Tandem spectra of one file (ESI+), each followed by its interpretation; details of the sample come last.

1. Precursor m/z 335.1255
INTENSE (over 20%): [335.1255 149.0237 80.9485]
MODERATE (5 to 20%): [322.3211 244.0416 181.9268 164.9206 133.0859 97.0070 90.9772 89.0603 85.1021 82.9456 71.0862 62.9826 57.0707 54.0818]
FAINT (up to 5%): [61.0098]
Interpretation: The ion is C19H20NaO4+. This ion alone may not settle the call. Retention time: 5.5 min. Collision energy 27.5.

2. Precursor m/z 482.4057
INTENSE (over 20%): [283.1759 [C12H27O7+ (C13H29N lost)] 177.1126 133.0863 89.0604]
MODERATE (5 to 20%): [403.0909 336.2917 306.8521 288.9223 239.1496 [C10H23O6+] 227.2008 [C14H27O2+] 195.1238 [C8H19O5+] 149.1177 [C7H17O3+] 107.0709 [C4H11O3+] 97.0092 97.0057 90.9773 71.0863 [C5H11+] 69.0707 [C5H9+]]
FAINT (up to 5%): [276.9453 218.2420 82.9457 57.9156]
Interpretation: C25H56NO7+; most likely C25H52O7 as [M+NH4]+. No structure assigned. Class: Organooxygen compounds. Retention time: 5.4 min. Collision energy 27.5.
Structure candidates for C25H52O7 [M+NH4]+, most likely first: CCCCCCCCCCCCCOCCOCCOCCOCCOCCOCCO 27% | CCCCCCCCCCCC(C)OCCOCCOCCOCCOCCOCCO (in silico) 8% | other 65%

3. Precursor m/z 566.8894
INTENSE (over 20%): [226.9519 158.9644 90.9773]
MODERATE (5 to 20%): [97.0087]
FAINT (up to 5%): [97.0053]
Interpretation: Reads as inorganic or metal-containing ion. Retention time: 5.4 min. Collision energy 27.5.

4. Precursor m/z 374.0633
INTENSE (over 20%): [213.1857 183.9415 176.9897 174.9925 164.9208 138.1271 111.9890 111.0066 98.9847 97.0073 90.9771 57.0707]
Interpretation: Reads as inorganic or metal-containing ion. A better scan would help confirm this. Retention time: 5.5 min. Collision energy 27.5.

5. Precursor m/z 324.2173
INTENSE (over 20%): [191.0708 149.0236 [C8H5O3+ (C10H25NO lost)] 97.0070 57.0708 [C4H9+]]
MODERATE (5 to 20%): [209.0815 [C11H13O4+ (C7H17N lost)] 205.0867 171.8494 115.0759 [C6H11O2+] 78.9455]
Interpretation: C18H30NO4+; most likely C18H26O4 as [M+NH4]+. No structure assigned. Class: Benzene and substituted derivatives. Retention time: 5.5 min. Collision energy 27.5.
Structure candidates for C18H26O4 [M+NH4]+, most likely first: 2-O-heptyl 1-O-propyl benzene-1,2-dicarboxylate, CCCCCCCOC(=O)c1ccccc1C(=O)OCCC 16% | CCCOC(=O)c1ccccc1C(=O)OC(C(C)C)C(C)C 6% | 4-O-heptyl 1-O-propyl benzene-1,4-dicarboxylate, CCCCCCCOC(=O)c1ccc(C(=O)OCCC)cc1 5% | 3-O-heptyl 1-O-propyl benzene-1,3-dicarboxylate, CCCCCCCOC(=O)c1cccc(C(=O)OCCC)c1 3% | other 70%

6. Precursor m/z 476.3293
INTENSE (over 20%): [403.2402 [C24H36O3P+ (C4H11N lost)] 347.1775 [C20H28O3P+ (C8H19N lost)]]
MODERATE (5 to 20%): [463.2975 459.3035 [C28H44O3P+ (NH3 lost)] 407.2349 347.1987 291.1152 [C16H20O3P+ (C12H27N lost)]]
FAINT (up to 5%): [222.8792 164.9209 128.9537 97.0086 97.0054 89.0604]
Interpretation: [M+NH4]+ of C28H43O3P; best candidate, uncertain: bis(2,4-ditert-butylphenyl) hydrogen phosphite, CC(C)(C)c1ccc(OP(O)Oc2ccc(C(C)(C)C)cc2C(C)(C)C)c(C(C)(C)C)c1. Class: Benzene and substituted derivatives. Retention time: 5.5 min. Collision energy 27.5.
Structure candidates for C28H43O3P [M+NH4]+, most likely first: bis(2,4-ditert-butylphenyl) hydrogen phosphite, CC(C)(C)c1ccc(OP(O)Oc2ccc(C(C)(C)C)cc2C(C)(C)C)c(C(C)(C)C)c1 55% | other 45%

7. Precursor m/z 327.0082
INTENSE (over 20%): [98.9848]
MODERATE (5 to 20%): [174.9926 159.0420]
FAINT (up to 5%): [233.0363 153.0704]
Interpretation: Tentative composition C9H19Cl3O4P+. Retention time: 5.5 min. Collision energy 27.5.

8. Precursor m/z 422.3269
INTENSE (over 20%): [218.9203 209.0811 [C11H13O4+] 167.0341 [C8H7O4+] 158.9644 149.0237 [C8H5O3+] 90.9773 82.9456 71.0864 [C5H11+]]
MODERATE (5 to 20%): [306.8524 226.9521 216.9232 195.1232 191.0704 [C11H11O3+] 164.9210 158.9579 127.1122 [C8H15O+] 97.0072 89.0603 80.9486 57.0707 [C4H9+]]
FAINT (up to 5%): [143.8600 133.0864]
Interpretation: C25H44NO4+; most likely C25H40O4 as [M+NH4]+. No structure assigned. Class: Benzene and substituted derivatives. Retention time: 5.5 min. Collision energy 27.5.
Structure candidates for C25H40O4 [M+NH4]+, most likely first: 3-O-nonyl 1-O-octyl benzene-1,3-dicarboxylate, CCCCCCCCCOC(=O)c1cccc(C(=O)OCCCCCCCC)c1 4% | 1-O-propyl 3-O-tetradecyl benzene-1,3-dicarboxylate, CCCCCCCCCCCCCCOC(=O)c1cccc(C(=O)OCCC)c1 4% | 1-O-propyl 4-O-tetradecyl benzene-1,4-dicarboxylate, CCCCCCCCCCCCCCOC(=O)c1ccc(C(=O)OCCC)cc1 4% | other 88%

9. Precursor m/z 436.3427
INTENSE (over 20%): [167.0343 [C8H7O4+] 149.0237 [C8H5O3+] 71.0864 [C5H11+]]
MODERATE (5 to 20%): [232.9084 209.0813 [C11H13O4+] 191.0706 [C11H11O3+] 57.0708 [C4H9+]]
FAINT (up to 5%): [164.9211 113.1329]
Interpretation: C26H46NO4+; most likely C26H42O4 as [M+NH4]+. No structure assigned. Class: Benzene and substituted derivatives. Retention time: 5.4 min. Collision energy 27.5.
Structure candidates for C26H42O4 [M+NH4]+, most likely first: Dinonyl phthalate, CCCCCCCCCOC(=O)c1ccccc1C(=O)OCCCCCCCCC 11% | Octyl decyl phthalate, CCCCCCCCCCOC(=O)c1ccccc1C(=O)OCCCCCCCC 5% | 1-O-heptyl 2-O-undecyl benzene-1,2-dicarboxylate, CCCCCCCCCCCOC(=O)c1ccccc1C(=O)OCCCCCCC 4% | bis(2-ethylheptyl) benzene-1,2-dicarboxylate, CCCCCC(CC)COC(=O)c1ccccc1C(=O)OCC(CC)CCCCC 3% | other 77%

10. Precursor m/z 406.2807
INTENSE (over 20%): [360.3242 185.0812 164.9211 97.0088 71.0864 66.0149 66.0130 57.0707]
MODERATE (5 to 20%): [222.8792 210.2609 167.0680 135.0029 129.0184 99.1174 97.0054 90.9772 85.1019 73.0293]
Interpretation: Tentative composition C20H40NO7+. The call may need more than this one scan. Much of the strong signal is not assigned to this ion. The spectrum may be mixed. Retention time: 5.4 min. Collision energy 27.5.

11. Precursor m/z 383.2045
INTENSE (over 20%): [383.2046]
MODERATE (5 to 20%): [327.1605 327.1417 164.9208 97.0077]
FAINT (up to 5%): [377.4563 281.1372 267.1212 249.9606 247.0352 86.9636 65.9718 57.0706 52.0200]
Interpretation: Likely Tributyl citrate, CCCCOC(=O)CC(O)(CC(=O)OCCCC)C(=O)OCCCC or a close isomer (C18H32O7, [M+Na]+). Retention time: 5.5 min. Collision energy 27.5.

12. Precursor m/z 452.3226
INTENSE (over 20%): [317.1964 239.1494 [C10H23O6+] 217.1076 [C10H17O5+] 163.1331 [C8H19O3+] 155.0706 [C8H11O3+] 145.1226 [C8H17O2+] 133.0863 [C6H13O3+] 89.0604 [C4H9O2+] 66.0701]
MODERATE (5 to 20%): [261.1334 255.1601 177.1127 [C8H17O4+] 173.0813 [C8H13O4+] 157.0863 [C8H13O3+] 151.0969 [C6H15O4+] 149.1175 [C7H17O3+] 111.0447 [C6H7O2+] 107.0708 [C4H11O3+] 101.0968 [C6H13O+] 97.0088 66.0682 57.0708 [C4H9+]]
Interpretation: Likely Bis[2-(2-butoxyethoxy)ethyl] hexandioate, CCCCOCCOCCOC(=O)CCCCC(=O)OCCOCCOCCCC (C22H42O8, [M+NH4]+). Retention time: 5.4 min. Collision energy 27.5.
Structure candidates for C22H42O8 [M+NH4]+, most likely first: Bis[2-(2-butoxyethoxy)ethyl] hexandioate, CCCCOCCOCCOC(=O)CCCCC(=O)OCCOCCOCCCC 71% | other 29%

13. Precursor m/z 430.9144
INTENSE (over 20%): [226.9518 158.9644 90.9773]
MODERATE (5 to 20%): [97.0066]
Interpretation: Likely salt cluster ion: C6H6O12Na7+. Retention time: 5.5 min. Collision energy 27.5.

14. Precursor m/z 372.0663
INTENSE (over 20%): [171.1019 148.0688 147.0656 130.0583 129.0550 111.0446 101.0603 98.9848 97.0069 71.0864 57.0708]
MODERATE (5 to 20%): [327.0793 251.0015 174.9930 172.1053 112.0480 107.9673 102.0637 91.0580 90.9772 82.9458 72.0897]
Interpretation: Fragments with one fitting formula: 171.1019 C9H15O3+, 147.0656 C6H11O4+, 129.0550 C6H9O3+, 111.0446 C6H7O2+, 101.0603 C5H9O2+. No formula scored well. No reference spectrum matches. The spectrum may be mixed. Retention time: 5.5 min. Collision energy 27.5.

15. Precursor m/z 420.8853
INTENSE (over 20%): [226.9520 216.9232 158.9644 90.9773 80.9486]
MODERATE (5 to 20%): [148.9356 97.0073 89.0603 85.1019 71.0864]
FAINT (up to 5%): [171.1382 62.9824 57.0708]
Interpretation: Reads as inorganic or metal-containing ion. Retention time: 5.5 min. Collision energy 27.5.

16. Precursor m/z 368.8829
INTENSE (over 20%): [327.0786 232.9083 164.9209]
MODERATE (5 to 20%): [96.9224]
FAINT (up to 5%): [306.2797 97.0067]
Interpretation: Reads as inorganic or metal-containing ion. The spectrum may be mixed. Retention time: 5.4 min. Collision energy 27.5.

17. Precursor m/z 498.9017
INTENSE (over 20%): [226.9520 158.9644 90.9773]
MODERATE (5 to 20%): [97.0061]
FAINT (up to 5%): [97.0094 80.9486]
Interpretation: Likely salt cluster ion: C7H3O10F6Na6+. Retention time: 5.5 min. Collision energy 27.5.

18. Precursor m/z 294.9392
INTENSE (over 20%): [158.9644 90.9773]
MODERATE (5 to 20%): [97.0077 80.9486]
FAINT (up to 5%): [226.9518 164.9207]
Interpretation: Reads as inorganic or metal-containing ion. Retention time: 5.5 min. Collision energy 27.5.

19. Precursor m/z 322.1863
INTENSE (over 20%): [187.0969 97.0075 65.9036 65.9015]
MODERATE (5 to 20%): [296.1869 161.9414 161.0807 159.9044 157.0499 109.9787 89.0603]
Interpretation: Fragments with one fitting formula: 89.0603 C4H9O2+. No formula scored well. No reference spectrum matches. Retention time: 5.4 min. Collision energy 27.5.

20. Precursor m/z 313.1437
INTENSE (over 20%): [149.0237 [C8H5O3+ (C11H16O lost)] 91.0549 [C7H7+]]
MODERATE (5 to 20%): [215.0836 209.0811 [C11H13O4+ (C8H8 lost)] 191.0707 [C11H11O3+ (C8H10O lost)] 159.0210]
FAINT (up to 5%): [275.1413 66.0505 59.0500]
Interpretation: Likely Benzyl butyl phthalate, CCCCOC(=O)c1ccccc1C(=O)OCc1ccccc1 or a close isomer (C19H20O4, [M+H]+). Class: Benzene and substituted derivatives. Retention time: 5.4 min. Collision energy 27.5.
Structure candidates for C19H20O4 [M+H]+, most likely first: Benzyl butyl phthalate, CCCCOC(=O)c1ccccc1C(=O)OCc1ccccc1 83% | other 17%

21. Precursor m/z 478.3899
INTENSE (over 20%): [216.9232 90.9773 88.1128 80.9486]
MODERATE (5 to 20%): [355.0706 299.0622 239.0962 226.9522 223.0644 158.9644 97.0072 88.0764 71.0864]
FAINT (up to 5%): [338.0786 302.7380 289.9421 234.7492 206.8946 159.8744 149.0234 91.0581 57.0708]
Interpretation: Tentative composition C29H52NO4+. A better scan would help confirm this. Much of the strong signal is not assigned to this ion. The spectrum may be mixed. Retention time: 5.5 min. Collision energy 27.5.

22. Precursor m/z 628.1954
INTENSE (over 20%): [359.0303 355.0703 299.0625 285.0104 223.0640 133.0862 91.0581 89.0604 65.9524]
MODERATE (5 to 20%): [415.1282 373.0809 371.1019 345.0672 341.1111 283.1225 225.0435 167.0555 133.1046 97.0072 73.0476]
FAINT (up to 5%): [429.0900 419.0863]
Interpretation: Reads as siloxane background ion. Retention time: 5.5 min. Collision energy 27.5.

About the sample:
Organism or sample type: Homo sapiens
Mass spectrometer: Thermo Q Exactive Orbitrap
Method: ACN phase; reversed phase C18; positive mode
Time: day 0
Treatment: adipogenic differentiation cocktail
Material: Adipocyte spheroids
Extract: ACN phase
Strain: TERT-hWA
Project: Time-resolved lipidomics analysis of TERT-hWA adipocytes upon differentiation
